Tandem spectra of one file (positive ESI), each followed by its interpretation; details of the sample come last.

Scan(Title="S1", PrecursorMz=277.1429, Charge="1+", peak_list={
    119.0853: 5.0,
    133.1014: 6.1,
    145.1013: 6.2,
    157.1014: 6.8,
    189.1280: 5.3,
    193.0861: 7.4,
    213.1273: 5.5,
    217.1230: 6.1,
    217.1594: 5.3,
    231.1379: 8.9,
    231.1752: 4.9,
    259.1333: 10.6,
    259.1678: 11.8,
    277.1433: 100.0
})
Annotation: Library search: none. No confident formula. Fragments with one fitting formula: 157.1014 C12H13+, 145.1013 C11H13+, 133.1014 C10H13+, 119.0853 C9H11+. Eluted at 486 s.

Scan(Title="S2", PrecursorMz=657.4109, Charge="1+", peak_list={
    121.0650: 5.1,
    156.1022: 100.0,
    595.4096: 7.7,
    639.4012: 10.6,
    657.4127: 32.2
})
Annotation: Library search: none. No confident formula. Fragments with one fitting formula: 156.1022 C8H14NO2+, 121.0650 C8H9O+. Eluted at 499 s.

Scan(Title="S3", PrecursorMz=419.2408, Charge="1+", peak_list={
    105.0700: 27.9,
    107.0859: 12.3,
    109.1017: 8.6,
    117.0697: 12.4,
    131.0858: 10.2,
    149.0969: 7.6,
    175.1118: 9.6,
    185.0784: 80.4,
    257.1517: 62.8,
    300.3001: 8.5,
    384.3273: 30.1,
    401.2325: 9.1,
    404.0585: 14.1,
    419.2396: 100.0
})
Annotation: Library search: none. No confident formula. Fragments with one fitting formula: 131.0858 C10H11+, 117.0697 C9H9+, 109.1017 C8H13+, 107.0859 C8H11+, 105.0700 C8H9+. Eluted at 580 s.

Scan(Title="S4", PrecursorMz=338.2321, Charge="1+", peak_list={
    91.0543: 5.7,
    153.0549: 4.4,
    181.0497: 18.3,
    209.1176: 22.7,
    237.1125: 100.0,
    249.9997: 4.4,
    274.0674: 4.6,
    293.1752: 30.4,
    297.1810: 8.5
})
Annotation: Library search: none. No confident formula. Fragments with one fitting formula: 91.0543 C7H7+. Eluted at 604 s.

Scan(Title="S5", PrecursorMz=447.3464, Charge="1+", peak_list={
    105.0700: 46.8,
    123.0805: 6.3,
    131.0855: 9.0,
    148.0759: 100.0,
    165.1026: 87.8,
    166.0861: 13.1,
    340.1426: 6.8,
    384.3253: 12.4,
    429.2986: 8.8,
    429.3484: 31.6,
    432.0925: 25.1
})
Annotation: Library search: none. No confident formula. Fragments with one fitting formula: 165.1026 C9H13N2O+, 131.0855 C10H11+, 123.0805 C8H11O+, 105.0700 C8H9+. Eluted at 619 s.

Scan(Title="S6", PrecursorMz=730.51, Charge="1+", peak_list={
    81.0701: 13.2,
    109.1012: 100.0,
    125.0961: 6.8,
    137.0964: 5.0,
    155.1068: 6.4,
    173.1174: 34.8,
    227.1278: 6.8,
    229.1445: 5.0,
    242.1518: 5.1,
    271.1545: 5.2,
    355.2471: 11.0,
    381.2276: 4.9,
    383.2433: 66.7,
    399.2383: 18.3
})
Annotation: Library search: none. No confident formula. Fragments with one fitting formula: 173.1174 C9H17O3+, 155.1068 C9H15O2+, 137.0964 C9H13O+, 125.0961 C8H13O+, 109.1012 C8H13+, 81.0701 C6H9+. Eluted at 702 s.

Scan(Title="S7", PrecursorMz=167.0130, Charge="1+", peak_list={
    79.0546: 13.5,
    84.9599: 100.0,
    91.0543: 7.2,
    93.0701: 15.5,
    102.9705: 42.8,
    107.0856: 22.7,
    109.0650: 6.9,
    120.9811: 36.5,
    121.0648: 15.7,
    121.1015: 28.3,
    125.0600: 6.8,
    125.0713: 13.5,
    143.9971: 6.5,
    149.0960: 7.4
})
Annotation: Likely inorganic or metal-containing ion. A better scan would help confirm this. Estimated probability 0.78. Eluted at 900 s.

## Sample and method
Source given for the study: environmental samples
Instrument: Q Exactive
Study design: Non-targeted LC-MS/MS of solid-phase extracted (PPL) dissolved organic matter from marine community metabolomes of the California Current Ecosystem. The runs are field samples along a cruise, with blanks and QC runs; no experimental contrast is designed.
This injection: method: C18 reverse phase, positive ESI, Q Exactive; extract: PPL solid-phase extraction, methanol elution; latitude and longitude as deposited: 34.85 N, 121.44 W; material: seawater dissolved organic matter
Dataset: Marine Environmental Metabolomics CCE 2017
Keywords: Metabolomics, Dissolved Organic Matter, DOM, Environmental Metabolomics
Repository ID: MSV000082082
